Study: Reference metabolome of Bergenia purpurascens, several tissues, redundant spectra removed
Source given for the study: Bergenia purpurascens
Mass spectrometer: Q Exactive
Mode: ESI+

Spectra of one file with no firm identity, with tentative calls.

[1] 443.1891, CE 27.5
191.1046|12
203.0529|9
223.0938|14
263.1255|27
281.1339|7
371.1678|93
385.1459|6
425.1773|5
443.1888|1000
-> Best ion formula, uncertain: C19H32NaO10+.
Peaks:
- 191.1046: C10H16NaO2+
- 203.0529: C6H12NaO6+
- 223.0938: C10H16NaO4+
- 263.1255: C13H20NaO4+
- 371.1678: C16H28NaO8+ loss of C3H4O2
- 385.1459: C16H26NaO9+ loss of C3H6O
- 425.1773: C19H30NaO9+ loss of H2O
- 443.1888: C19H32NaO10+ precursor

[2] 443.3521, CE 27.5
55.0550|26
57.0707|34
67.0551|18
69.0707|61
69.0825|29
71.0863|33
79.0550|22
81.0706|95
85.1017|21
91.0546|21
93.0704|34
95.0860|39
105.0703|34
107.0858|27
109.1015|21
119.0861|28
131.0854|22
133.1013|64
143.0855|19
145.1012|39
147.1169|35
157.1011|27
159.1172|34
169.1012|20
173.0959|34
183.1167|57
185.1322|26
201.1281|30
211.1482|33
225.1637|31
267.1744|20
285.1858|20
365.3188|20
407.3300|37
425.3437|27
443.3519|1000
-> Ion C29H47O3+, likely [M+H]+ of C29H46O3; structure open. Likely class: Steroids and steroid derivatives.
Peaks:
- 55.0550: C4H7+
- 57.0707: C4H9+
- 67.0551: C5H7+
- 69.0707: C5H9+
- 71.0863: C5H11+
- 79.0550: C6H7+
- 81.0706: C6H9+
- 85.1017: C6H13+
- 91.0546: C7H7+
- 93.0704: C7H9+
- 95.0860: C7H11+
- 105.0703: C8H9+
- 107.0858: C8H11+
- 109.1015: C8H13+
- 119.0861: C9H11+
- 131.0854: C10H11+
- 133.1013: C10H13+
- 143.0855: C11H11+
- 145.1012: C11H13+
- 147.1169: C11H15+
- 157.1011: C12H13+
- 159.1172: C12H15+
- 169.1012: C13H13+
- 173.0959: C12H13O+
- 183.1167: C14H15+
- 185.1322: C14H17+
- 201.1281: C14H17O+
- 211.1482: C16H19+
- 225.1637: C17H21+
- 285.1858: C19H25O2+
- 407.3300: C29H43O+ loss of 2 H2O
- 443.3519: C29H47O3+ precursor

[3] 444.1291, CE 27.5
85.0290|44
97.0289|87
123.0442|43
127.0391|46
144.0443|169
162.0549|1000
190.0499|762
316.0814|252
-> Ranked ion formulas (unconfirmed): C22H22NO9+ (86% of fragment height). Under C22H22NO9+: fragment formulas: 316.0814 C16H14NO6+, 190.0499 C10H8NO3+, 162.0549 C9H8NO2+, 144.0443 C9H6NO+, 127.0391 C6H7O3+, 123.0442 C7H7O2+, 97.0289 C5H5O2+, 85.0290 C4H5O2+.

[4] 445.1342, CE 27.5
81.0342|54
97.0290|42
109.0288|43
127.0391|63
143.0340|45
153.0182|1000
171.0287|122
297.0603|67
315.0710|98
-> Ion C19H25O12+, likely [M+H]+ of C19H24O12; structure open.
Ranked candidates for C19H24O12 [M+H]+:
- CC1CC(OC2OC(COC(=O)c3cc(O)c(O)c(O)c3)C(O)C(O)C2O)CC(=O)O1 (in silico) (0.13)
- something else (0.87)
Peaks:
- 81.0342: C5H5O+
- 97.0290: C5H5O2+
- 109.0288: C6H5O2+
- 127.0391: C6H7O3+
- 143.0340: C6H7O4+
- 153.0182: C7H5O4+
- 171.0287: C7H7O5+
- 297.0603: C13H13O8+
- 315.0710: C13H15O9+

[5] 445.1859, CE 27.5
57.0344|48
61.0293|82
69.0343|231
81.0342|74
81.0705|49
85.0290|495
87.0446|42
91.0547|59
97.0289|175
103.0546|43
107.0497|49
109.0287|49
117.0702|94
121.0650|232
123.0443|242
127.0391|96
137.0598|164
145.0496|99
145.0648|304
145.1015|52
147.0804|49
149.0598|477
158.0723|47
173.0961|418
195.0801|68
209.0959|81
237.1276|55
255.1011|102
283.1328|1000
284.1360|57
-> Ion C24H29O8+, likely [M+H]+ of C24H28O8; structure open.
Peaks:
- 57.0344: C3H5O+
- 61.0293: C2H5O2+
- 69.0343: C4H5O+
- 81.0342: C5H5O+
- 81.0705: C6H9+
- 85.0290: C4H5O2+
- 87.0446: C4H7O2+
- 91.0547: C7H7+
- 97.0289: C5H5O2+
- 103.0546: C8H7+
- 107.0497: C7H7O+
- 109.0287: C6H5O2+
- 117.0702: C9H9+
- 121.0650: C8H9O+
- 123.0443: C7H7O2+
- 127.0391: C6H7O3+
- 137.0598: C8H9O2+
- 145.0496: C6H9O4+
- 145.0648: C10H9O+
- 145.1015: C11H13+
- 147.0804: C10H11O+
- 149.0598: C9H9O2+
- 173.0961: C12H13O+
- 195.0801: C14H11O+
- 209.0959: C15H13O+
- 237.1276: C17H17O+
- 255.1011: C16H15O3+
- 283.1328: C18H19O3+

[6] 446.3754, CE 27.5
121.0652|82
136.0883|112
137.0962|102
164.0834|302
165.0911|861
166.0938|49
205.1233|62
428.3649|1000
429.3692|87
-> Precursor loses H2O to 428.3649. By mass alone: 165.0911 C10H13O2+, 137.0962 C9H13O+, 121.0652 C8H9O+. Ranked ion formulas (unconfirmed): C27H48N3O2+ (72% of fragment height); C25H53NO3P+ (74% of fragment height).

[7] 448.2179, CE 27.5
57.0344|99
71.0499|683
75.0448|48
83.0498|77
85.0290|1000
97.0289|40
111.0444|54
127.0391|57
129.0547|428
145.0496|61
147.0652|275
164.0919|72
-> [M+NH4]+ of C20H30O10; a weak lead is CC1OC(OC2C(O)C(CO)OC(OCCc3ccccc3)C2O)C(O)C(O)C1O or something close to it. Likely class: Organooxygen compounds.
Ranked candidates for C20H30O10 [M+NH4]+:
- 2-Phenylethyl D-rutinoside, CC1OC(OCC2OC(OCCc3ccccc3)C(O)C(O)C2O)C(O)C(O)C1O (0.30)
- CC1OC(OC2C(O)C(CO)OC(OCCc3ccccc3)C2O)C(O)C(O)C1O (0.05)
- CC1OC(OC2C(OCCc3ccccc3)OC(CO)C(O)C2O)C(O)C(O)C1O (0.04)
- something else (0.61)
Peaks:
- 57.0344: C3H5O+
- 71.0499: C4H7O+
- 75.0448: C3H7O2+
- 83.0498: C5H7O+
- 85.0290: C4H5O2+
- 97.0289: C5H5O2+
- 111.0444: C6H7O2+
- 127.0391: C6H7O3+
- 129.0547: C6H9O3+
- 145.0496: C6H9O4+
- 147.0652: C6H11O4+
- 164.0919: C6H14NO4+

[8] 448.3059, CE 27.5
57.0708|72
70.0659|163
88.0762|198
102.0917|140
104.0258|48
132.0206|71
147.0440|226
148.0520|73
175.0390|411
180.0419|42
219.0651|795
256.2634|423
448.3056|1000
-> Best ion formula, uncertain: C26H42NO5+.
Peaks:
- 57.0708: C4H9+
- 70.0659: C4H8N+
- 88.0762: C4H10NO+
- 102.0917: C5H12NO+
- 147.0440: C9H7O2+
- 175.0390: C10H7O3+
- 219.0651: C12H11O4+
- 256.2634: C16H34NO+
- 448.3056: C26H42NO5+ precursor

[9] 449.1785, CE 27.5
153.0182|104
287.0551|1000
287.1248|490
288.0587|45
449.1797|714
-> Ion C21H30NaO9+, likely [M+Na]+ of C21H30O9; structure open.

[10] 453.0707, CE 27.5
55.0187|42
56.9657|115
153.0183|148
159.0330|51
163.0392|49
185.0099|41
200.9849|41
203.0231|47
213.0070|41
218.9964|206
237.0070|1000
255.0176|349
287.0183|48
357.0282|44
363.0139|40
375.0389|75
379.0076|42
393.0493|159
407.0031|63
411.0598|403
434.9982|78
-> Precursor loses C2H2O to 411.0598, C2H4O2 to 393.0493. Ranked ion formulas (unconfirmed): C17H17N4O9S+ (81% of fragment height).

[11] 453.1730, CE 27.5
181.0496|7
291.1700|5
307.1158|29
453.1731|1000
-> Best ion formula, uncertain: C20H30NaO10+.
Peaks:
- 181.0496: C9H9O4+
- 307.1158: C14H20NaO6+
- 453.1731: C20H30NaO10+ precursor

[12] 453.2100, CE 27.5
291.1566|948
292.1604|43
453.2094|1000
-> Best ion formula, uncertain: C21H34NaO9+.
Peaks:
- 291.1566: C15H24NaO4+
- 453.2094: C21H34NaO9+ precursor

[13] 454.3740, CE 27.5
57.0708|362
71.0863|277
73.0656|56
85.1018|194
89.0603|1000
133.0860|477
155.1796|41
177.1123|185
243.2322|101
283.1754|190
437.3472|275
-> [M+NH4]+ of C23H48O7; a weak lead is CCCCCCCCCCCOCCOCCOCCOCCOCCOCCO or something close to it.
Ranked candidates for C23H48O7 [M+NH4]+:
- CCCCCCCCCCCOCCOCCOCCOCCOCCOCCO (0.67)
- something else (0.33)
Peaks:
- 57.0708: C4H9+
- 71.0863: C5H11+
- 73.0656: C4H9O+
- 85.1018: C6H13+
- 89.0603: C4H9O2+
- 133.0860: C6H13O3+
- 155.1796: C11H23+
- 177.1123: C8H17O4+
- 243.2322: C15H31O2+
- 283.1754: C12H27O7+
- 437.3472: C23H49O7+ loss of NH3

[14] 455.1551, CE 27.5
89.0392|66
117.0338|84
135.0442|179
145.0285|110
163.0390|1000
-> Ion C21H27O11+, likely [M+H]+ of C21H26O11; structure open.
Peaks:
- 89.0392: C7H5+
- 117.0338: C8H5O+
- 135.0442: C8H7O2+
- 145.0285: C9H5O2+
- 163.0390: C9H7O3+

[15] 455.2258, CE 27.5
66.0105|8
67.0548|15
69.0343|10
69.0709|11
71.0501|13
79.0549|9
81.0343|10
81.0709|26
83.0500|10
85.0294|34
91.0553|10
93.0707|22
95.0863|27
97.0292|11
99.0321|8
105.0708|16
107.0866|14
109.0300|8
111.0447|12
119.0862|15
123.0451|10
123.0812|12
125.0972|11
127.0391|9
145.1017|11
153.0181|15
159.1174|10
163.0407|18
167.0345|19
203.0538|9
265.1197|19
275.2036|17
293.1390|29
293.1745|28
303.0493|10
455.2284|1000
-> By mass alone: 159.1174 C12H15+, 145.1017 C11H13+, 127.0391 C6H7O3+, 67.0548 C5H7+.

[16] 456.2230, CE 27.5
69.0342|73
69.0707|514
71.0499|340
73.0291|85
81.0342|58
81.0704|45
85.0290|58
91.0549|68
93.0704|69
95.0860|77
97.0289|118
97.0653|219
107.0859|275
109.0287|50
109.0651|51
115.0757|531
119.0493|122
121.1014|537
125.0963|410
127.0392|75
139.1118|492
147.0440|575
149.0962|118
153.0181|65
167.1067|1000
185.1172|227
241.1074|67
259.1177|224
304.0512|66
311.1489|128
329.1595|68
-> Ion C22H34NO9+, likely [M+NH4]+ of C22H30O9; structure open.
Ranked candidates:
- C=CC(C)(O)CCC=C(C)C(=O)OCC1OC(Oc2ccc(O)cc2)C(O)C(O)C1O as [M+NH4]+ (0.13)
- CCOC(=O)Oc1cnc(C=C(C)CC2OCC(CC3OC3C(C)C(C)O)C(O)C2O)o1 as [M+H]+ (0.09)
- COC(=O)c1nc(C=C(C)CC2OCC(CC3OC3C(C)C(C)O)C(O)C2O)oc1OC as [M+H]+ (0.07)
- something else (0.71)
Peaks:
- 69.0342: C4H5O+
- 69.0707: C5H9+
- 71.0499: C4H7O+
- 73.0291: C3H5O2+
- 81.0342: C5H5O+
- 81.0704: C6H9+
- 85.0290: C4H5O2+
- 91.0549: C7H7+
- 93.0704: C7H9+
- 95.0860: C7H11+
- 97.0289: C5H5O2+
- 97.0653: C6H9O+
- 107.0859: C8H11+
- 109.0287: C6H5O2+
- 109.0651: C7H9O+
- 115.0757: C6H11O2+
- 119.0493: C8H7O+
- 121.1014: C9H13+
- 125.0963: C8H13O+
- 127.0392: C6H7O3+
- 139.1118: C9H15O+
- 147.0440: C9H7O2+
- 149.0962: C10H13O+
- 153.0181: C7H5O4+
- 167.1067: C10H15O2+
- 185.1172: C10H17O3+
- 241.1074: C12H17O5+
- 259.1177: C12H19O6+
- 311.1489: C16H23O6+
- 329.1595: C16H25O7+
